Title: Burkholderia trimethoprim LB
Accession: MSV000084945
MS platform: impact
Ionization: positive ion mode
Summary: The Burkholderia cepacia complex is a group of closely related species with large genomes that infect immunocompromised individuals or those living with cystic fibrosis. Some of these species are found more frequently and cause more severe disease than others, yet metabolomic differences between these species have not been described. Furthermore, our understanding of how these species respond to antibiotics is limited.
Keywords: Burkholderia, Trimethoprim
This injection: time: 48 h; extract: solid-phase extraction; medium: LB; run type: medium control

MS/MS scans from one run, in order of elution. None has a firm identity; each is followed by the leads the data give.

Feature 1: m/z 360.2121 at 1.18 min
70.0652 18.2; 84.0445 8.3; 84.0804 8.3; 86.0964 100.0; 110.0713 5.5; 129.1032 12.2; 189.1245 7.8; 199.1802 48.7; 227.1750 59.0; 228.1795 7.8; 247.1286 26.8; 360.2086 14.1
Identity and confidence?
Ion C16H30N3O6+, likely [M+H]+ of C16H29N3O6; structure open. Estimated probability 0.98.
Peak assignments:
  70.0652 C4H8N+
  84.0445 C4H6NO+
  84.0804 C5H10N+
  86.0964 C5H12N+
  110.0713 C5H8N3+
  199.1802 C11H23N2O+
  227.1750 C12H23N2O2+
  247.1286 C10H19N2O5+
  360.2086 precursor
Chance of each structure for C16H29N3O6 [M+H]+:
  Ile-Ile-Asp, CCC(C)C(N)C(=O)NC(C(=O)NC(CC(=O)O)C(=O)O)C(C)CC: 0.11
  Ile-Leu-Asp, CCC(C)C(N)C(=O)NC(CC(C)C)C(=O)NC(CC(=O)O)C(=O)O: 0.09
  Leu-Ile-Asp, CCC(C)C(NC(=O)C(N)CC(C)C)C(=O)NC(CC(=O)O)C(=O)O: 0.08
  Leu-Leu-Asp, CC(C)CC(N)C(=O)NC(CC(C)C)C(=O)NC(CC(=O)O)C(=O)O: 0.06
  other: 0.66

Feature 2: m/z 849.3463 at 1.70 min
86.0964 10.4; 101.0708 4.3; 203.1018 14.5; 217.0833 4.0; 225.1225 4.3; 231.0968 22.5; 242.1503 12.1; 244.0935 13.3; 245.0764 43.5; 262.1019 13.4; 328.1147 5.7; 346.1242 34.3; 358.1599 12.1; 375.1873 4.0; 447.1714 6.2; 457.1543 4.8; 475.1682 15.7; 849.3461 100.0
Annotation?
Ion C33H53N8O18+, likely [M+H]+ of C33H52N8O18; structure open. Estimated probability 0.83.
Peak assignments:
  86.0964 C5H12N+
  101.0708 C4H9N2O+
  203.1018 C8H15N2O4+
  217.0833 C9H9N6O+
  225.1225 C11H17N2O3+
  231.0968 C9H15N2O5+
  242.1503 C11H20N3O3+
  849.3461 precursor

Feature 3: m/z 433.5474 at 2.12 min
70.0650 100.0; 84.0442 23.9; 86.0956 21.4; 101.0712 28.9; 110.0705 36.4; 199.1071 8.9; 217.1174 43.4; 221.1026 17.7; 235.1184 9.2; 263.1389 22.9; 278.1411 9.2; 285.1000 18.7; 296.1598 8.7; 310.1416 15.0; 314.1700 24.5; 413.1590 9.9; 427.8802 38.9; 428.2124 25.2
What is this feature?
Fragments with one fitting formula: 110.0705 C5H8N3+, 101.0712 C4H9N2O+, 86.0956 C5H12N+, 84.0442 C4H6NO+, 70.0650 C4H8N+. Commonly read as 110.0705 (histidine immonium), 86.0956 (leucine or isoleucine immonium), 84.0442 (glutamate or glutamine fragment), though other structures fit. Formula: undetermined. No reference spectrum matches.

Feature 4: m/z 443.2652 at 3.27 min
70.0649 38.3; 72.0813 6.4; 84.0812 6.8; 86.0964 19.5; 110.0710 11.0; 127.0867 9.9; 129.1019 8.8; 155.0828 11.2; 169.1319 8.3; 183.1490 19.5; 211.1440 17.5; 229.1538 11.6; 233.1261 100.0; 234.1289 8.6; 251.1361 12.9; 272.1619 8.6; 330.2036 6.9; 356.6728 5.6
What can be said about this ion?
Best ion formula, uncertain: C22H36N4NaO4+. Estimated probability 0.89.
Peak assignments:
  70.0649 C4H8N+
  72.0813 C4H10N+
  84.0812 C5H10N+
  86.0964 C5H12N+
  110.0710 C5H8N3+
  127.0867 C6H11N2O+
  129.1019 C6H13N2O+
  211.1440 C11H19N2O2+
  233.1261 C11H18N2NaO2+
  251.1361 C11H20N2NaO3+
  272.1619 C15H23NNaO2+
  330.2036 C18H29NNaO3+

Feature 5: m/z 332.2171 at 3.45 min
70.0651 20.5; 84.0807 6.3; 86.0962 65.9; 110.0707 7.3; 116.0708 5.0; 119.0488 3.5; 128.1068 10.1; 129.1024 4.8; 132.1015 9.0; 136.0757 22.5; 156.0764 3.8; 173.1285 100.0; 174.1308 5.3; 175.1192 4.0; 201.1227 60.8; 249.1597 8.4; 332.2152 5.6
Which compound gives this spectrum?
[M+H]+ of C15H29N3O5; a weak lead is Ser-Ile-Leu, CCC(C)C(NC(=O)C(N)CO)C(=O)NC(CC(C)C)C(=O)O or something close to it. Class: Carboxylic acids and derivatives. Estimated probability 0.51.
Peak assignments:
  70.0651 C4H8N+
  84.0807 C5H10N+
  86.0962 C5H12N+
  110.0707 C5H8N3+
  116.0708 C5H10NO2+
  128.1068 C7H14NO+
  129.1024 C6H13N2O+
  132.1015 C6H14NO2+
  136.0757 C8H10NO+
  173.1285 C8H17N2O2+
  201.1227 C9H17N2O3+
  249.1597 C14H21N2O2+ (CH9NO3 lost)
  332.2152 precursor
Chance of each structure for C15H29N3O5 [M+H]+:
  Ser-Ile-Ile, CCC(C)C(NC(=O)C(NC(=O)C(N)CO)C(C)CC)C(=O)O: 0.16
  Ser-Ile-Leu, CCC(C)C(NC(=O)C(N)CO)C(=O)NC(CC(C)C)C(=O)O: 0.10
  Ser-Leu-Leu, CC(C)CC(NC(=O)C(CC(C)C)NC(=O)C(N)CO)C(=O)O: 0.04
  Ser-Leu-Ile, CCC(C)C(NC(=O)C(CC(C)C)NC(=O)C(N)CO)C(=O)O: 0.04
  other: 0.66

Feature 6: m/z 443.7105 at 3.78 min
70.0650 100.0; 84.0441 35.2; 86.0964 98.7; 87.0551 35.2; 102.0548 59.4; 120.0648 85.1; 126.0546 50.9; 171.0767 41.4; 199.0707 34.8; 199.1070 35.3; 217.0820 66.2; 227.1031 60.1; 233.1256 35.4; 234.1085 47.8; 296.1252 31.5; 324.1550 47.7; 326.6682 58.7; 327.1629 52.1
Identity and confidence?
Fragments with one fitting formula: 120.0648 C4H10NO3+, 102.0548 C4H8NO2+, 87.0551 C3H7N2O+, 86.0964 C5H12N+, 84.0441 C4H6NO+, 70.0650 C4H8N+. Commonly read as 86.0964 (leucine or isoleucine immonium), 84.0441 (glutamate or glutamine fragment), 70.0650 (proline immonium), though other structures fit. Formula: undetermined. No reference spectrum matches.

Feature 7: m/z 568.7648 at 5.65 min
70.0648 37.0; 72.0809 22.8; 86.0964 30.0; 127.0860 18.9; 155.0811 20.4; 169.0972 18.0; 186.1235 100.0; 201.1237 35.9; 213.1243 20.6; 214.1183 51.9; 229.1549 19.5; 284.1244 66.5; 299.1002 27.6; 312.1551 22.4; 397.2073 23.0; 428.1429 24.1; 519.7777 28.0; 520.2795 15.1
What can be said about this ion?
Fragments with one fitting formula: 86.0964 C5H12N+, 72.0809 C4H10N+, 70.0648 C4H8N+. Commonly read as 86.0964 (leucine or isoleucine immonium), 70.0648 (proline immonium), though other structures fit. Formula: undetermined. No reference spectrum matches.

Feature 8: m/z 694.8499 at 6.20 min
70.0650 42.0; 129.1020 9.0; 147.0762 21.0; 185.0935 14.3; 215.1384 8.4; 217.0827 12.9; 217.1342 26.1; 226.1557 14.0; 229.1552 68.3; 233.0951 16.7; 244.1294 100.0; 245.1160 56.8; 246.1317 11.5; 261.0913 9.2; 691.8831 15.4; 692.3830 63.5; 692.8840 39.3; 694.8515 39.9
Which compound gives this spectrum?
Fragments with one fitting formula: 147.0762 C5H11N2O3+, 70.0650 C4H8N+. Commonly read as 70.0650 (proline immonium), though other structures fit. Formula: undetermined. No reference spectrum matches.

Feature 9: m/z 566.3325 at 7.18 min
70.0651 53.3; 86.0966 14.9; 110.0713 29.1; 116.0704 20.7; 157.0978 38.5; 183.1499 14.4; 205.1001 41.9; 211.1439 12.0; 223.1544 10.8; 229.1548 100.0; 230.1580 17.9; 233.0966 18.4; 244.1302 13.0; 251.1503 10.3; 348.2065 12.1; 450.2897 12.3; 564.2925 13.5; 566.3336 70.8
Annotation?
Fragments with one fitting formula: 116.0704 C5H10NO2+, 86.0966 C5H12N+, 70.0651 C4H8N+. Commonly read as 70.0651 (proline immonium), though other structures fit. Formula: undetermined. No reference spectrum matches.

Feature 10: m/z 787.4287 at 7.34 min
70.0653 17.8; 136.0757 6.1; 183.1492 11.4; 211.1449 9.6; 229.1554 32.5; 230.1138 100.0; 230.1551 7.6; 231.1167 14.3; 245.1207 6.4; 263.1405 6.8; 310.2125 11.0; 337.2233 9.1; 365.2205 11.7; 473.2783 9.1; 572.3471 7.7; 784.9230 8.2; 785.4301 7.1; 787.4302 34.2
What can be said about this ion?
Fragments with one fitting formula: 136.0757 C8H10NO+, 70.0653 C4H8N+. Commonly read as 70.0653 (proline immonium), though other structures fit. Formula: undetermined. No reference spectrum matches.

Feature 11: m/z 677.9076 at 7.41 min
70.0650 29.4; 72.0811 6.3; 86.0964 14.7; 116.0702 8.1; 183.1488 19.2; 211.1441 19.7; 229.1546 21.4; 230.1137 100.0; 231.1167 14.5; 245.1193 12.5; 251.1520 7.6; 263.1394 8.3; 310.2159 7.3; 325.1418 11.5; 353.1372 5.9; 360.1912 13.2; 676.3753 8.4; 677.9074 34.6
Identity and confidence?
Fragments with one fitting formula: 116.0702 C5H10NO2+, 86.0964 C5H12N+, 72.0811 C4H10N+, 70.0650 C4H8N+. Commonly read as 70.0650 (proline immonium), though other structures fit. Formula: undetermined. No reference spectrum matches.

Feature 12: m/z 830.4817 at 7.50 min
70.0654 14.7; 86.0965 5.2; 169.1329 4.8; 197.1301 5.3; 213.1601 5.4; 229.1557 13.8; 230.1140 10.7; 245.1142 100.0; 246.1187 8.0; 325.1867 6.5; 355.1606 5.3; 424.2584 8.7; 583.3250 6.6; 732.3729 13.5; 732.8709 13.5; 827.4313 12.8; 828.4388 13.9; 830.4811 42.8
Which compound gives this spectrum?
Fragments with one fitting formula: 86.0965 C5H12N+, 70.0654 C4H8N+. Formula: undetermined. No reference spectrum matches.

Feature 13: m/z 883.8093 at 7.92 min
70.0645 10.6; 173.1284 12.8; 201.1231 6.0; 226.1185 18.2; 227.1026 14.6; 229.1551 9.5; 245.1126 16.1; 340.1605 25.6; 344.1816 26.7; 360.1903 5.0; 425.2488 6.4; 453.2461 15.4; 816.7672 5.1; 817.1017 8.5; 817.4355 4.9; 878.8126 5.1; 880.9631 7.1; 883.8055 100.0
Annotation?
Fragments with one fitting formula: 70.0645 C4H8N+. Commonly read as 70.0645 (proline immonium), though other structures fit. Formula: undetermined. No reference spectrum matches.

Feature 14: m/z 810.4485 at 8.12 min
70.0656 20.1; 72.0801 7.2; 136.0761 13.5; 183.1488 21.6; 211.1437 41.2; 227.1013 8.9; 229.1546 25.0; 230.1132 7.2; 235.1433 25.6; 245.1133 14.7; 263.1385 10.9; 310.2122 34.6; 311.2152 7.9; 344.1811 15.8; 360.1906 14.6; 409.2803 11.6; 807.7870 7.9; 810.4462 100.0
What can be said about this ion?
Fragments with one fitting formula: 136.0761 C8H10NO+, 72.0801 C4H10N+, 70.0656 C4H8N+. Commonly read as 136.0761 (tyrosine immonium), 70.0656 (proline immonium), though other structures fit. Formula: undetermined. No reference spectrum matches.

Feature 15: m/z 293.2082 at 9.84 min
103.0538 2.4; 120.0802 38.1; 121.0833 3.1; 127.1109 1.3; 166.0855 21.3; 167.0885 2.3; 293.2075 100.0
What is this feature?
Formula: undetermined. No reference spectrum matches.

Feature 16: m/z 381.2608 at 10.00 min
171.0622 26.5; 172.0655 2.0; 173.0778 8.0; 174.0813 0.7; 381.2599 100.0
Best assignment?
Best ion formula, uncertain: C20H38NaO5+. Estimated probability 0.67.
Peak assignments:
  171.0622 C6H12NaO4+
  173.0778 C6H14NaO4+
  381.2599 precursor

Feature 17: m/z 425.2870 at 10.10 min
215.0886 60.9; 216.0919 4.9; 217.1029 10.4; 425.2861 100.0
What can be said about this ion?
Ion C22H42NaO6+, likely [M+Na]+ of C22H42O6; structure open. Estimated probability 0.75.
Peak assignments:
  215.0886 C8H16NaO5+
  425.2861 precursor
